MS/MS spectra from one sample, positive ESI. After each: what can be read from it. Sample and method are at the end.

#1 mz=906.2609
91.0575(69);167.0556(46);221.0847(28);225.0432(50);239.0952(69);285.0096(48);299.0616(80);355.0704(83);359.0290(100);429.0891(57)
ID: Reads as siloxane background ion. Eluted at 729 s.

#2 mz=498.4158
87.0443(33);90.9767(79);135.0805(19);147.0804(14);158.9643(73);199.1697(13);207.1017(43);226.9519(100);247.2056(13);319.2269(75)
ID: Best ion formula, uncertain: C29H56NO5+. This scan alone may not settle the call. Some main peaks are unassigned, so the spectrum may be mixed. Eluted at 730 s.

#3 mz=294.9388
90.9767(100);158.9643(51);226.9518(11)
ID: Reads as inorganic or metal-containing ion. Eluted at 733 s.

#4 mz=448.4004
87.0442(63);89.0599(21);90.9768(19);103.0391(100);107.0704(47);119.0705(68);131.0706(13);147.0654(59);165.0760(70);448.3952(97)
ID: Formula candidates: C25H54NO5+ 0.68. Under C25H54NO5+: fragment formulas: 165.0760 C6H13O5+, 147.0654 C6H11O4+, 131.0706 C6H11O3+, 119.0705 C5H11O3+, 107.0704 C4H11O3+, 103.0391 C4H7O3+, 87.0442 C4H7O2+. Eluted at 739 s.

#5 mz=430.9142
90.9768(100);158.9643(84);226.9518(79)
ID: Likely salt cluster ion: C6H6O12Na7+. Eluted at 742 s.

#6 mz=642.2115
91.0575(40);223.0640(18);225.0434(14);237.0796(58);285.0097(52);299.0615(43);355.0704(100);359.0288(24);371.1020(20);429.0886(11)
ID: Reads as siloxane background ion. Eluted at 743 s.

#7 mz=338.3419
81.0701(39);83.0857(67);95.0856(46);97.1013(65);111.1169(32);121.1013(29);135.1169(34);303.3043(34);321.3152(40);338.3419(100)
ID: C22H44NO+; most likely C22H43NO as [M+H]+. No structure assigned. Class: Fatty Acyls. Eluted at 743 s.
Fragment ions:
  81.0701 C6H9+
  83.0857 C6H11+
  95.0856 C7H11+
  97.1013 C7H13+
  111.1169 C8H15+
  121.1013 C9H13+
  135.1169 C10H15+
  303.3043 C22H39+ (loss of H2O + NH3)
  321.3152 C22H41O+ (loss of NH3)
  338.3419 C22H44NO+ precursor

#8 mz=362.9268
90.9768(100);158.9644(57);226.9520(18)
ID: Reads as inorganic or metal-containing ion. Eluted at 748 s.

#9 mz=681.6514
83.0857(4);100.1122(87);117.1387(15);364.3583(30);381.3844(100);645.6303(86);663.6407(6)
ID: [M+H]+ of C42H84N2O4; a weak lead is CCCCCCC(O)CCCCCCCCCCC(=O)NCCCCCCNC(=O)CCCCCCCCCCC(O)CCCCCC or something close to it. Class: Fatty Acyls. Eluted at 748 s.
Candidates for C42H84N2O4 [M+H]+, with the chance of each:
  CCCCCCC(O)CCCCCCCCCCC(=O)NCCCCCCNC(=O)CCCCCCCCCCC(O)CCCCCC (0.59)
  other (0.41)
Fragment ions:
  100.1122 C6H14N+
  117.1387 C6H17N2+
  364.3583 C24H46NO+
  381.3844 C24H49N2O+
  645.6303 C42H81N2O2+ (loss of 2 H2O)
  663.6407 C42H83N2O3+ (loss of H2O)

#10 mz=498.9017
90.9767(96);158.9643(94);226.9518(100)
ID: Likely salt cluster ion: C7H3O10F6Na6+. Eluted at 758 s.

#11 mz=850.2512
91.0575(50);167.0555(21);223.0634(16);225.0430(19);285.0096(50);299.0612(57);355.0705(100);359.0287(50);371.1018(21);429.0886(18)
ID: Reads as siloxane background ion. Eluted at 759 s.

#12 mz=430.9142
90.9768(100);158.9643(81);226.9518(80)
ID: Likely salt cluster ion: C6H6O12Na7+. Eluted at 764 s.

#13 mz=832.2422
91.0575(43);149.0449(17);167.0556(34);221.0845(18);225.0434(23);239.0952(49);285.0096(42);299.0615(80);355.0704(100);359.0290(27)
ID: Reads as siloxane background ion. Eluted at 769 s.

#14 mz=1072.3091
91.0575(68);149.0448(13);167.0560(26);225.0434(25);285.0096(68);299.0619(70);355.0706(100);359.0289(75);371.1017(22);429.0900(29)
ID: Reads as siloxane background ion. Eluted at 775 s.

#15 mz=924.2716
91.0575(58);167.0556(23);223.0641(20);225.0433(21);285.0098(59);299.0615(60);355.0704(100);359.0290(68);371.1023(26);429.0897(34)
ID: Reads as siloxane background ion. Eluted at 776 s.

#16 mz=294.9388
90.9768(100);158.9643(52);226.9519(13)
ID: Reads as inorganic or metal-containing ion. Eluted at 776 s.

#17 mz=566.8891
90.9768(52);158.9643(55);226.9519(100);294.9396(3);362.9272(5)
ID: Reads as inorganic or metal-containing ion. Eluted at 780 s.

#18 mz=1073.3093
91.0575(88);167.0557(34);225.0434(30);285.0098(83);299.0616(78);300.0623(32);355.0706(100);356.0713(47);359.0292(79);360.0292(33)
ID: Reads as siloxane background ion. Eluted at 781 s.

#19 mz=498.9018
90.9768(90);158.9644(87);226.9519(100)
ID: Likely salt cluster ion: C7H3O10F6Na6+. Eluted at 781 s.

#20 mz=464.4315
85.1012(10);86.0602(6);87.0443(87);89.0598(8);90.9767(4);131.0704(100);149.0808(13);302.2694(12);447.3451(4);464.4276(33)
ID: Low-mass fragments fit 131.0704 C6H11O3+, 89.0598 C4H9O2+, 87.0443 C4H7O2+, 86.0602 C4H8NO+, 85.1012 C6H13+. Eluted at 782 s.

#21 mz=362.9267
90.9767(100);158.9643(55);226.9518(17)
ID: Likely salt cluster ion: C5H5O10Na6+. Eluted at 783 s.

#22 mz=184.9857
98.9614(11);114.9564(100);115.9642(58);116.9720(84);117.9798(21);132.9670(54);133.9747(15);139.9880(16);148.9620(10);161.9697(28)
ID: Reads as inorganic or metal-containing ion. Eluted at 784 s.

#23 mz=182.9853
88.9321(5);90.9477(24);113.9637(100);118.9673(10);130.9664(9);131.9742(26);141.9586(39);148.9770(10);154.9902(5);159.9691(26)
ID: Reads as inorganic or metal-containing ion. Eluted at 785 s.

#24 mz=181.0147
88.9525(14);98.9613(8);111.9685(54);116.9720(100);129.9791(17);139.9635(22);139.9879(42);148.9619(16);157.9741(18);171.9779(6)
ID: Reads as inorganic or metal-containing ion. Eluted at 786 s.

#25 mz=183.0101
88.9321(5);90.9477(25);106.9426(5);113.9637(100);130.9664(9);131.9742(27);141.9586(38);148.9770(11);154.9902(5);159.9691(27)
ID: Reads as inorganic or metal-containing ion. Eluted at 786 s.

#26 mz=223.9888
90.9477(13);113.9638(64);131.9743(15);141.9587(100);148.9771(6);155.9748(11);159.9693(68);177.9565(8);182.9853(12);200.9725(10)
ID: Reads as inorganic or metal-containing ion. Eluted at 787 s.

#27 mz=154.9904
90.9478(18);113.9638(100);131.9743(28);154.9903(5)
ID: Reads as inorganic or metal-containing ion. Eluted at 787 s.

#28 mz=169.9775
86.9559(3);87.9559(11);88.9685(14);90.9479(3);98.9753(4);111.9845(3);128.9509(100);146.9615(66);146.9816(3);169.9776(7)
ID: Reads as inorganic or metal-containing ion. Eluted at 788 s.

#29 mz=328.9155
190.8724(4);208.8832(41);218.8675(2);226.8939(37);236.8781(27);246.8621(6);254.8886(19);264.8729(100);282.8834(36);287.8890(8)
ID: Reads as inorganic or metal-containing ion. Eluted at 788 s.

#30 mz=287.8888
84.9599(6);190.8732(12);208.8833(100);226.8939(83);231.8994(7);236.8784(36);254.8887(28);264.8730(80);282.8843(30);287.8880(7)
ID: Reads as inorganic or metal-containing ion. Eluted at 788 s.

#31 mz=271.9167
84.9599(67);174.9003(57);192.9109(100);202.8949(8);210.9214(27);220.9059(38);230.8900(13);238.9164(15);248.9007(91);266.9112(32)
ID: Reads as inorganic or metal-containing ion. Eluted at 789 s.

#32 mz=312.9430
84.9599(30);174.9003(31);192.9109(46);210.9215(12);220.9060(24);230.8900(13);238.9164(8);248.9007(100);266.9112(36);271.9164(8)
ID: Reads as inorganic or metal-containing ion. Eluted at 789 s.

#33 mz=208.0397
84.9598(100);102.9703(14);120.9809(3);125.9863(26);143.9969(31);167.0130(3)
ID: Likely calcium adduct ion: CaC7H10N3O2+. Eluted at 789 s.

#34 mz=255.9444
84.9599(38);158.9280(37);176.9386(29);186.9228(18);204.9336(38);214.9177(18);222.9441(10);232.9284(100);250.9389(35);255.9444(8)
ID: Reads as inorganic or metal-containing ion. Eluted at 790 s.

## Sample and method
Source given for the study: environmental samples
MS platform: Q Exactive
Preparation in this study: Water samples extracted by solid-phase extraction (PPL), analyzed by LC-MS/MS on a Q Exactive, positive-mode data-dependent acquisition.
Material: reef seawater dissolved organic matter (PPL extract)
Setting: coral reef, Moorea
Extract: solid-phase extraction (PPL)
Title: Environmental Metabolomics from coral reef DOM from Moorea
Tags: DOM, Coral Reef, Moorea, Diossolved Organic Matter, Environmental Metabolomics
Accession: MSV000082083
